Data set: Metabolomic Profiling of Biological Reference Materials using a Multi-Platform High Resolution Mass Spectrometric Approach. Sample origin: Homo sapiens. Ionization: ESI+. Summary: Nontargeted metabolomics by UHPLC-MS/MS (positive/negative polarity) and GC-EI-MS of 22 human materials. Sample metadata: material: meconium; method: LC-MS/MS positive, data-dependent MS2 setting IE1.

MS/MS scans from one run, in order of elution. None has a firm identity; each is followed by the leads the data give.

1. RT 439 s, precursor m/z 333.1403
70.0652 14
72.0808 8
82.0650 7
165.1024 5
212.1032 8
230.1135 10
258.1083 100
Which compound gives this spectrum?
Mass differences fit C2H5NO2 to 258.1083. Ion C12H21N4O7+, likely [M+H]+ of C12H20N4O7; structure open.

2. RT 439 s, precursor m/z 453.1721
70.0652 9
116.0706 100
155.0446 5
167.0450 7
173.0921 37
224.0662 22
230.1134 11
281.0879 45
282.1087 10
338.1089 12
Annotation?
Low-mass fragments fit 173.0921 C7H13N2O3+, 116.0706 C5H10NO2+, 70.0652 C4H8N+. Candidate ion formulas, none certain: C18H25N6O8+, score 0.59. Top candidate: [M+H]+ of C18H24N6O8.

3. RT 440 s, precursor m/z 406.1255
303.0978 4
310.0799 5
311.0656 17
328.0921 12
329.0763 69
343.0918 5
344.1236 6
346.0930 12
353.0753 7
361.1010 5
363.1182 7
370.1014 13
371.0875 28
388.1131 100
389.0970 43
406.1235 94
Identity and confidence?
Mass differences fit H2O + NH3 to 371.0875. Candidate ion formulas, none certain: C18H20N3O8+, score 0.39.
